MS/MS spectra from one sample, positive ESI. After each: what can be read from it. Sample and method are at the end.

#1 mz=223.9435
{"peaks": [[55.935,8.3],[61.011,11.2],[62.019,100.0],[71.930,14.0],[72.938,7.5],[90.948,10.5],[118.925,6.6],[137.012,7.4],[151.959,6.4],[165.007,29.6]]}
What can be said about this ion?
Reads as inorganic or metal-containing ion. Observed at 67 s.

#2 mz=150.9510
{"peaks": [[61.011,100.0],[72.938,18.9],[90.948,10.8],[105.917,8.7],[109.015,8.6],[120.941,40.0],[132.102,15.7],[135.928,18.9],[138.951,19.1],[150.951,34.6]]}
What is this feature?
Reads as inorganic or metal-containing ion. This scan alone may not settle the call. Observed at 68 s.

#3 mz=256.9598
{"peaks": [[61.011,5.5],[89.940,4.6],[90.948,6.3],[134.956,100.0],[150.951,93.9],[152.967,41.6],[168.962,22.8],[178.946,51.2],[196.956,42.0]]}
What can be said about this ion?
Reads as inorganic or metal-containing ion. Observed at 68 s.

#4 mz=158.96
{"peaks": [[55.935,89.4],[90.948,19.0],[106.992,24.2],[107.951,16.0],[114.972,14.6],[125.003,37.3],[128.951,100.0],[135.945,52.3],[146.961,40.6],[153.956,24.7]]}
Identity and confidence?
Reads as inorganic or metal-containing ion. Observed at 68 s.

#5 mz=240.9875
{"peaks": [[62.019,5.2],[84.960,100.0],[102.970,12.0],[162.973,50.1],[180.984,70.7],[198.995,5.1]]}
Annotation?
Reads as inorganic or metal-containing ion. Observed at 69 s.

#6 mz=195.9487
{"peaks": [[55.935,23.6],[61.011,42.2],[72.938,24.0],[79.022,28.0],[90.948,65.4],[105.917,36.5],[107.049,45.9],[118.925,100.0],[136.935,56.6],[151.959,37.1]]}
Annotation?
Reads as iron adduct ion (FeC4H4N4S+). Observed at 70 s.

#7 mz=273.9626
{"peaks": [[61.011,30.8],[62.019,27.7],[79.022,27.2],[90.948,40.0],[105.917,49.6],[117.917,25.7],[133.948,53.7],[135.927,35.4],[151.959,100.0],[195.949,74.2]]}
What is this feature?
Reads as inorganic or metal-containing ion. Observed at 70 s.

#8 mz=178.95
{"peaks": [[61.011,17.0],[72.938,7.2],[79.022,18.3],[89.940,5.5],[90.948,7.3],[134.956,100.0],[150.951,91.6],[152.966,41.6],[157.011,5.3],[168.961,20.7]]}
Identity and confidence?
Reads as inorganic or metal-containing ion. Observed at 70 s.

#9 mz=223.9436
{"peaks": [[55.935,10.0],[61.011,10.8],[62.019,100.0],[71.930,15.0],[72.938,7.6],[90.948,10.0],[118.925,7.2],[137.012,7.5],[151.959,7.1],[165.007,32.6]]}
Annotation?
Reads as inorganic or metal-containing ion. Observed at 71 s.

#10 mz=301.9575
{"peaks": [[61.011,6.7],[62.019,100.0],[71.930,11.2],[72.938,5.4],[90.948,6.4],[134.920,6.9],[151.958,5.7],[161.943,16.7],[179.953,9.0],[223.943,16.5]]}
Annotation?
Reads as inorganic or metal-containing ion. Observed at 71 s.

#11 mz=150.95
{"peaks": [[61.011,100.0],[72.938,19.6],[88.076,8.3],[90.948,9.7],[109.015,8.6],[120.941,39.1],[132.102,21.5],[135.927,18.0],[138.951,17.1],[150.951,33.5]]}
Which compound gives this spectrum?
Reads as inorganic or metal-containing ion. Observed at 71 s.

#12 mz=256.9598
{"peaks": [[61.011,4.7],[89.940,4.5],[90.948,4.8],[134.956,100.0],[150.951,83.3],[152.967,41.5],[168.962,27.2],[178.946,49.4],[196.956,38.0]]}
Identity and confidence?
Reads as inorganic or metal-containing ion. Observed at 72 s.

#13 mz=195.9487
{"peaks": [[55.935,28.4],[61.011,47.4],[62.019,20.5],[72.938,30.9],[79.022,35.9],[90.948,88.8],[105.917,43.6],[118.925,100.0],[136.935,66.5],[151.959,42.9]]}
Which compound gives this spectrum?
Reads as inorganic or metal-containing ion. Observed at 73 s.

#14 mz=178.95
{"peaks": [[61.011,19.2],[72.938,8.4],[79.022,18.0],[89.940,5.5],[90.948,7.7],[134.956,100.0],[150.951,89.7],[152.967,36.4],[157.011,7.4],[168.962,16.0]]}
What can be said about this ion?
Reads as inorganic or metal-containing ion. Observed at 74 s.

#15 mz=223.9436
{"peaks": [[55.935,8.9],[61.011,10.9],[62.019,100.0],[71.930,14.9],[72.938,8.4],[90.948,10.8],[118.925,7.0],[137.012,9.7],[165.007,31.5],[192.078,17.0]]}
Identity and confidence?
Reads as inorganic or metal-containing ion. Observed at 74 s.

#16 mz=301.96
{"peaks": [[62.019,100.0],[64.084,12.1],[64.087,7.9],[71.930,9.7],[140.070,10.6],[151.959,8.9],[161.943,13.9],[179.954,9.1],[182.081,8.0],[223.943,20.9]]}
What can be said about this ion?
Reads as inorganic or metal-containing ion. This scan alone may not settle the call. Observed at 75 s.

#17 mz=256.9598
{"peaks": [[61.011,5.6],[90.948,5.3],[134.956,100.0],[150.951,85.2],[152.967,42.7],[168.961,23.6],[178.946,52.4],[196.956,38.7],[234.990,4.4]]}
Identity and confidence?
Reads as inorganic or metal-containing ion. Observed at 75 s.

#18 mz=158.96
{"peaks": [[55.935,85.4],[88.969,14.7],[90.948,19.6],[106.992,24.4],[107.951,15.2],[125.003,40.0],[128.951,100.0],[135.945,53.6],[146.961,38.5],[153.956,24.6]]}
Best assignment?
Reads as inorganic or metal-containing ion. Observed at 75 s.

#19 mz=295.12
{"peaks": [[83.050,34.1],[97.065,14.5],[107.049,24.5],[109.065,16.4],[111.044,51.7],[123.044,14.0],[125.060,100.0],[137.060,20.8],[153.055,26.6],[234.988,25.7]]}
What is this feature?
By mass alone: 125.060 C7H9O2+, 123.044 C7H7O2+, 111.044 C6H7O2+, 109.065 C7H9O+, 107.049 C7H7O+, 97.065 C6H9O+, 83.050 C5H7O+. Observed at 76 s.

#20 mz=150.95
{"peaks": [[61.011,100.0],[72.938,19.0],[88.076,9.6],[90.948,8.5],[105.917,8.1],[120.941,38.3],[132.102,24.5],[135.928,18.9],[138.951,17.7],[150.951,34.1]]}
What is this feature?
Reads as inorganic or metal-containing ion. Observed at 76 s.

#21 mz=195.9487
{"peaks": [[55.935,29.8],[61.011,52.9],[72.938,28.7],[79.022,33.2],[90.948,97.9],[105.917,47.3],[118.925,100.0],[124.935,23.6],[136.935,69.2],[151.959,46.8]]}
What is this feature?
Reads as inorganic or metal-containing ion. Observed at 77 s.

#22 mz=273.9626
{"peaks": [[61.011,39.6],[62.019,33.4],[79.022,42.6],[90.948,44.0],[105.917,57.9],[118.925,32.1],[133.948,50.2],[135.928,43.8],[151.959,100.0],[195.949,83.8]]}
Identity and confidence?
Reads as inorganic or metal-containing ion. Observed at 77 s.

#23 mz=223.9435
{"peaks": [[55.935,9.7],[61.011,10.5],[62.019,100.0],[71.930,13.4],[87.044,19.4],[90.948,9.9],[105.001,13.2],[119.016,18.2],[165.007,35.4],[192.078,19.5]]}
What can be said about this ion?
Reads as inorganic or metal-containing ion. Observed at 78 s.

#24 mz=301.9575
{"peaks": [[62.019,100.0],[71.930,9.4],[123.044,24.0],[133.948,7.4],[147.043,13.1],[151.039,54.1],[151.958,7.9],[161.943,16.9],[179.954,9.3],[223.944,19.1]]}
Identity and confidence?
Reads as inorganic or metal-containing ion. Observed at 78 s.

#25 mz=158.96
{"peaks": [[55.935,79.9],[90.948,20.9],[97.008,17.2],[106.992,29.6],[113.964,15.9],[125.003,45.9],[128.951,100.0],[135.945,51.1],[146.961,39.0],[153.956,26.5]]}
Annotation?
Reads as inorganic or metal-containing ion. Observed at 79 s.

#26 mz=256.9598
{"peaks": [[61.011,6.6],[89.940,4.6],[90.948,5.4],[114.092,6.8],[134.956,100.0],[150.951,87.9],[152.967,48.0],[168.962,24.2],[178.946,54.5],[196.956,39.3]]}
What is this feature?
Reads as inorganic or metal-containing ion. Observed at 79 s.

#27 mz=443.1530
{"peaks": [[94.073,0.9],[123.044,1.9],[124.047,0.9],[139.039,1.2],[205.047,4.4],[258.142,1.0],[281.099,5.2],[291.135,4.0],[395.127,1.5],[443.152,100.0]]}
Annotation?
By mass alone: 139.039 C7H7O3+, 123.044 C7H7O2+. Observed at 81 s.

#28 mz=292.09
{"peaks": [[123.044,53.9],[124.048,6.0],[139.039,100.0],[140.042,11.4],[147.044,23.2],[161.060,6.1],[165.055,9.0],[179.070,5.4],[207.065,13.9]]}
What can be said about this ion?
Likely epicatechin, Oc1cc(O)c2c(c1)OC(c1ccc(O)c(O)c1)C(O)C2 (C15H14O6, [M+H]+). Class: Flavonoids. What was isolated is the M+1 isotope of that ion. Observed at 82 s.

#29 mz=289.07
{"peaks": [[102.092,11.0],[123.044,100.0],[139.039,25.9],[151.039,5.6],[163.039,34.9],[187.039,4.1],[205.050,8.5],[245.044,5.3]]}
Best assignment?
By mass alone: 139.039 C7H7O3+, 123.044 C7H7O2+, 102.092 C5H12NO+. Observed at 82 s.

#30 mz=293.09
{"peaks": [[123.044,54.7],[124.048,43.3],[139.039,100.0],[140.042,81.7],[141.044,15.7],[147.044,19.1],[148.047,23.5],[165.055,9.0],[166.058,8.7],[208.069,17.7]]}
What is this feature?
By mass alone: 139.039 C7H7O3+, 123.044 C7H7O2+. Observed at 82 s.

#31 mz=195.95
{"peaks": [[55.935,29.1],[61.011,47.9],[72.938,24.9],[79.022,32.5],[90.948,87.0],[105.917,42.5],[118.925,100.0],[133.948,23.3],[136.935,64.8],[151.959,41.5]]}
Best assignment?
Reads as inorganic or metal-containing ion. Observed at 83 s.

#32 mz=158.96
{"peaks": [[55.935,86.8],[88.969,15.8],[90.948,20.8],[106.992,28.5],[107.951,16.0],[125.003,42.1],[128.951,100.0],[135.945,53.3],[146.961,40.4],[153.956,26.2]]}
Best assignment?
Reads as inorganic or metal-containing ion. Observed at 83 s.

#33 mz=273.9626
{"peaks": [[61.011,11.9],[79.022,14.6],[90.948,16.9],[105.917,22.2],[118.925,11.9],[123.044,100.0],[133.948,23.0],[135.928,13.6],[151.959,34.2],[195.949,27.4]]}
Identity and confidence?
Reads as inorganic or metal-containing ion. Observed at 84 s.

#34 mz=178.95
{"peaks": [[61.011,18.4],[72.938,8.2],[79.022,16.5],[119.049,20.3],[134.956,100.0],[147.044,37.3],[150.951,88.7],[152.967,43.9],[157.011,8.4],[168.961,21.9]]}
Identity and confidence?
Reads as inorganic or metal-containing ion. Observed at 85 s.

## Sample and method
Organism: Euphorbiaceae
Mass spectrometer: Q-Exactive Plus
Preparation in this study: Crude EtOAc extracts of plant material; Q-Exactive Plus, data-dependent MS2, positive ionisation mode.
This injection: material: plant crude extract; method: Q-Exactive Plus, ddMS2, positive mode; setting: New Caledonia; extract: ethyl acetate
Data set: New Caledonian Euphorbiaceae part1
